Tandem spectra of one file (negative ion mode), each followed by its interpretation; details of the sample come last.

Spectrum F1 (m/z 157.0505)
- INTENSE (over 20%): 59.0138 [C2H3O2- (loss of C5H6O2)], 100.9336, 113.0608 [C6H9O2- (loss of CO2)], 115.9207, 157.0505 [C7H9O4- precursor]
- MODERATE (5 to 20%): 61.9883, 73.0294 [C3H5O2- (loss of C4H4O2)], 75.0087 [C2H3O3- (loss of C5H6O)], 113.9262, 114.0641, 129.0557 [C6H9O3- (loss of CO)], 154.9473
- FAINT (up to 5%): 57.0345, 60.0172, 72.9930, 83.0140, 83.0502, 85.0295, 85.0660, 94.9805, 95.0502, 97.0659, 98.9392, 99.9256, 111.0451, 111.0815, 113.0972, 116.9286, 132.9235, 137.0603, 139.0762, 140.0713, 155.0709, 155.1075
Interpretation: Ion C7H9O4-, likely [M-H]- of C7H10O4; structure open. The spectrum may be mixed. Retention 800 s. CE 30.

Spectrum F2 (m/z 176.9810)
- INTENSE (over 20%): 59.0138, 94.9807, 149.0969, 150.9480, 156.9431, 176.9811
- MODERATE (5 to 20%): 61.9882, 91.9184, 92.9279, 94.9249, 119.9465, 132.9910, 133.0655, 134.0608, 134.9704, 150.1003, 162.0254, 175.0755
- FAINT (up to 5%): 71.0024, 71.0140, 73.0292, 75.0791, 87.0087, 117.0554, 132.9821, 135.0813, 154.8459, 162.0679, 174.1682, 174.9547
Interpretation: Precursor loses CO2 to 132.9910. Retention 800 s. CE 30.

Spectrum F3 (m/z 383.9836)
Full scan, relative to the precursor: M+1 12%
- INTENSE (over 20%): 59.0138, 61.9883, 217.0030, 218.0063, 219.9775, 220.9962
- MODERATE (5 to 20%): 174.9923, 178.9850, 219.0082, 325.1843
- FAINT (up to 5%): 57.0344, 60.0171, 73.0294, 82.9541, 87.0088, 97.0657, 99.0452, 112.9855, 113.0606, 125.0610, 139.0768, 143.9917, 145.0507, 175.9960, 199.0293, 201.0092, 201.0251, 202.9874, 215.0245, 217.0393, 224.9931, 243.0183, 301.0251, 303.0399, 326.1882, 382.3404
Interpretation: Likely magnesium adduct ion: MgC7H10N3O12S-. Retention 800 s. CE 30.

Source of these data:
Sample origin: Homo sapiens
Instrument: Thermo Q Exactive Orbitrap
Study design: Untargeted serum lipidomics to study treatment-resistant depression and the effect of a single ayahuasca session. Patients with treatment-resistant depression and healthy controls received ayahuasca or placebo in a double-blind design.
Material: blood serum
Clinical group: treatment-resistant depression
Sample: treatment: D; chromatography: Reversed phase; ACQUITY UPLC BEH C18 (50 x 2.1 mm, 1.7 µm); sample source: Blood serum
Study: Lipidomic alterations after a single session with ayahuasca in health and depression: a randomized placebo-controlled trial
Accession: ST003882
